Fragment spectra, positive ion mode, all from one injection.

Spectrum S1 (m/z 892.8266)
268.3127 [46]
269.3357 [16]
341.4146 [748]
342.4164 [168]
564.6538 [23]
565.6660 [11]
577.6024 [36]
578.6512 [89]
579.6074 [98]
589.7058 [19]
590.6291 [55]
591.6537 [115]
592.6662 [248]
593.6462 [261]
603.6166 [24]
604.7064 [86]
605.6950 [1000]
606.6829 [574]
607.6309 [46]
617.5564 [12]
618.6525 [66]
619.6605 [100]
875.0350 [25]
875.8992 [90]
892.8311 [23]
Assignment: Best ion formula, uncertain: C56H108NO6+. What was isolated is the M+2 isotope of that ion. RT 28.5 min.

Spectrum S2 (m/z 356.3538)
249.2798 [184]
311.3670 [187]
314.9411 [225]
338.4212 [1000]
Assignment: Ion formula C22H46NO2+; adduct and structure open. Some main peaks are unassigned, so the spectrum may be mixed. RT 28.5 min.

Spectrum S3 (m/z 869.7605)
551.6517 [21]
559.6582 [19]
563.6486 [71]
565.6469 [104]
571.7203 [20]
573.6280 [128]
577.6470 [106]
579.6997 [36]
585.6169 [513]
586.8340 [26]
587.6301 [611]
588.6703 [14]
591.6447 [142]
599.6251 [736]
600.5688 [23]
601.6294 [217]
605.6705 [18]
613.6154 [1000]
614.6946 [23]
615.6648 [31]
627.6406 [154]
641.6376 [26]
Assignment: Ion formula C54H102NaO6+; adduct and structure open. A better scan would help confirm this. RT 28.5 min.

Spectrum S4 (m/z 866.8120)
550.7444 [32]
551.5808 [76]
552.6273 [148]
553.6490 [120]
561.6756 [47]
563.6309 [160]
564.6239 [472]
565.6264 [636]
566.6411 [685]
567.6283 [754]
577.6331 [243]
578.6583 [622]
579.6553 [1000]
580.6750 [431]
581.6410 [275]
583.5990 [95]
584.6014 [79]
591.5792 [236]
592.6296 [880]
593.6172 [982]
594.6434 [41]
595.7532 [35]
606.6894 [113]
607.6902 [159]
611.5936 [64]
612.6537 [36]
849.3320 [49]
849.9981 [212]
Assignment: Best ion formula, uncertain: C54H106NO6+. What was isolated is the M+2 isotope of that ion. RT 28.5 min.

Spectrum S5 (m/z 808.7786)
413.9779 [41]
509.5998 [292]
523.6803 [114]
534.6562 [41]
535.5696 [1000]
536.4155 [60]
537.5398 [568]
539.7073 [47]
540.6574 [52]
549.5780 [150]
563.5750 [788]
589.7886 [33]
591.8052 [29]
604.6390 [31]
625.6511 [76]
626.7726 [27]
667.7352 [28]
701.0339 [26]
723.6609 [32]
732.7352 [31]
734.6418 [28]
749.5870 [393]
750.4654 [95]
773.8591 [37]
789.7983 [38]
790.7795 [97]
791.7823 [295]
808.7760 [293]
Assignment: Likely formula C51H101NO5 ([M+H]+, ion C51H102NO5+). RT 28.6 min.

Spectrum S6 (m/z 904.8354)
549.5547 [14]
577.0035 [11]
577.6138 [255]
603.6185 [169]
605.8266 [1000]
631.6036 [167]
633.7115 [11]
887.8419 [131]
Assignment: Best ion formula, uncertain: C57H110NO6+. Some main peaks are unassigned, so the spectrum may be mixed. RT 28.6 min.

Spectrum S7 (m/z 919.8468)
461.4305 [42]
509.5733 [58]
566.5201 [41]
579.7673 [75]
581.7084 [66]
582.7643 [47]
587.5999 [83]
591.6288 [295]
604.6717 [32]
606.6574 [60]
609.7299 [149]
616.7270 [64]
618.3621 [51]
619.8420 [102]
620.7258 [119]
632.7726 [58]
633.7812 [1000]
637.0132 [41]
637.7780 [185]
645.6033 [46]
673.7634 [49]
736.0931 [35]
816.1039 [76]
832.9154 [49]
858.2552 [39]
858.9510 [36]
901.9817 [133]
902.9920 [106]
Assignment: Best ion formula, uncertain: C57H111N2O6+. This ion alone may not settle the call. RT 28.7 min.

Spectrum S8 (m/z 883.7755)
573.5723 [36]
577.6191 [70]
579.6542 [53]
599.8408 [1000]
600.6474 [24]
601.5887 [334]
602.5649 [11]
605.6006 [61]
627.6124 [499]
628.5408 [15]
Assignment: Ion formula C55H104NaO6+; adduct and structure open. A better scan would help confirm this. RT 28.7 min.

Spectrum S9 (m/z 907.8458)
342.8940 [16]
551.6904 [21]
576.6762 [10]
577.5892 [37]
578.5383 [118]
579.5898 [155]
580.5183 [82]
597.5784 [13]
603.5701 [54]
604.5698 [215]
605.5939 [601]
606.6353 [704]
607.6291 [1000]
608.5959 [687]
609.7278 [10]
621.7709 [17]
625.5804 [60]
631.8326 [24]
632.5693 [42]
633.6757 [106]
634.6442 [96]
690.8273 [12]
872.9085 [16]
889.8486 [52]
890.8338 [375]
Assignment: Best ion formula, uncertain: C56H111N2O6+. This ion alone may not settle the call. RT 28.7 min.

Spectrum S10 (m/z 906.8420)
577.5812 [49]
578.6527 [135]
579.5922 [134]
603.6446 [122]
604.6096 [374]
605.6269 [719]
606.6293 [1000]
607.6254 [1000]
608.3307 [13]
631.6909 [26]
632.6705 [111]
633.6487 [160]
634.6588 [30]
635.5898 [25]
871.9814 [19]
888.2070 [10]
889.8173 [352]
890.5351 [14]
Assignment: Best ion formula, uncertain: C57H110NO6+. What was isolated is the M+2 isotope of that ion. RT 28.7 min.

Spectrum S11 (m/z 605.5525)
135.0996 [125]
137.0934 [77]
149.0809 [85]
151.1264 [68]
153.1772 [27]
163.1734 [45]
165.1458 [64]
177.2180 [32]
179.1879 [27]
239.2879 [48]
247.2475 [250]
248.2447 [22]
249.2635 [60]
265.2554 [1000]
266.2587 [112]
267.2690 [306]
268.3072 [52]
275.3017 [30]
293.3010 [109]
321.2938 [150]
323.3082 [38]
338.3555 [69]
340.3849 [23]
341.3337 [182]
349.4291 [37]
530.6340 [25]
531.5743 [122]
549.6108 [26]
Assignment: Best ion formula, uncertain: C39H73O4+. Some main peaks are unassigned, so the spectrum may be mixed. RT 28.7 min.

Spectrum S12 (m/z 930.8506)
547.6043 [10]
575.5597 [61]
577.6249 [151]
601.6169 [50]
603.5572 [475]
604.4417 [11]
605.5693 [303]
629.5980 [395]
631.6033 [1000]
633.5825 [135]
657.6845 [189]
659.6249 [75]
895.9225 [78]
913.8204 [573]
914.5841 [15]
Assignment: Best ion formula, uncertain: C59H112NO6+. Confidence 0.80. RT 28.8 min.
Annotated peaks: 633.5825 = C41H77O4+; 631.6033 = C42H79O3+; 603.5572 = C36H75O6+

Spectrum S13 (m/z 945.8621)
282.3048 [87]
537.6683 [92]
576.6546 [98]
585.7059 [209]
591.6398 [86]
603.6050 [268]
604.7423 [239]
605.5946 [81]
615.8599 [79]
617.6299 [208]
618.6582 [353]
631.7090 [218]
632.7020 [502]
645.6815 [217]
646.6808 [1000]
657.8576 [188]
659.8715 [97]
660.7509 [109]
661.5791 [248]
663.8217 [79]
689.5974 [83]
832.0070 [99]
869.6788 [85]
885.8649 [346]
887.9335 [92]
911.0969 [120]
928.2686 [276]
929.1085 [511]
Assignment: Best ion formula, uncertain: C59H113N2O6+. This ion alone may not settle the call. RT 28.8 min.

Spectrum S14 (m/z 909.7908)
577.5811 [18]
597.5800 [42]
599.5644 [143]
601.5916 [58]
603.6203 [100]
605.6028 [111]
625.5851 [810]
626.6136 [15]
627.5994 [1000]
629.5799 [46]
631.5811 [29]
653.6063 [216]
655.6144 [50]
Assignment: Ion formula C57H106NaO6+; adduct and structure open. A better scan would help confirm this. RT 28.8 min.

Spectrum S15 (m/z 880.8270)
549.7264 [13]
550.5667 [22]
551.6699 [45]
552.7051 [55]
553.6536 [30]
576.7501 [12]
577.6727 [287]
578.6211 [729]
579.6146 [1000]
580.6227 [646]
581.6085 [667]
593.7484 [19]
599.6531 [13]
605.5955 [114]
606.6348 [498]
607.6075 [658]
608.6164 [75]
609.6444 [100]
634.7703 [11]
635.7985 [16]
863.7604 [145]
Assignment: Best ion formula, uncertain: C55H108NO6+. What was isolated is the M+2 isotope of that ion. RT 28.8 min.

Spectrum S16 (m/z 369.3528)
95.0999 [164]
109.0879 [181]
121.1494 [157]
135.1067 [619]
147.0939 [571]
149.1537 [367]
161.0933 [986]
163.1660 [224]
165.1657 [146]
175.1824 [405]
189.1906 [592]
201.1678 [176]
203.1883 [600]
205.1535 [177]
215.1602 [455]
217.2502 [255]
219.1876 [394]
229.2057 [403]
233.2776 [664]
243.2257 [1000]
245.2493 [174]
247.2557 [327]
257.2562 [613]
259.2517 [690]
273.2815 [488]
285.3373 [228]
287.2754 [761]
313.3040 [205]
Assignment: Ion formula C27H45+; adduct and structure open. A better scan would help confirm this. Some main peaks are unassigned, so the spectrum may be mixed. RT 28.9 min.

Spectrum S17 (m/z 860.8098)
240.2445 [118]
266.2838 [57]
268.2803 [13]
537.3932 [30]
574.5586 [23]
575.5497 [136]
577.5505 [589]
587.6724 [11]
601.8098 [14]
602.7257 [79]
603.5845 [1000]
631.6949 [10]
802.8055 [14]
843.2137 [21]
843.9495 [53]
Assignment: Best ion formula, uncertain: C55H106NO5+. A better scan would help confirm this. RT 28.9 min.

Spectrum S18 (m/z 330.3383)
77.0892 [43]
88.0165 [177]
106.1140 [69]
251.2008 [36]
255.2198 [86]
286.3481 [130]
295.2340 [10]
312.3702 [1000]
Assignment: Best ion formula, uncertain: C20H44NO2+. Some main peaks are unassigned, so the spectrum may be mixed. RT 28.9 min.

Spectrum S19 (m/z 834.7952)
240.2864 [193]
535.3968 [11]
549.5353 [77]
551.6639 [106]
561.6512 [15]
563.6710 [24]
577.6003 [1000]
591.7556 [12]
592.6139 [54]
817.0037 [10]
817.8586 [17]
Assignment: Best ion formula, uncertain: C53H104NO5+. A better scan would help confirm this. RT 28.9 min.

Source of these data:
Organism: Homo sapiens
Acquired on: LTQ Orbitrap Velos
Treatment: viral protein orf6 plasmid
Material: cells
Strain: HEK293T
Time: 48 h
Title: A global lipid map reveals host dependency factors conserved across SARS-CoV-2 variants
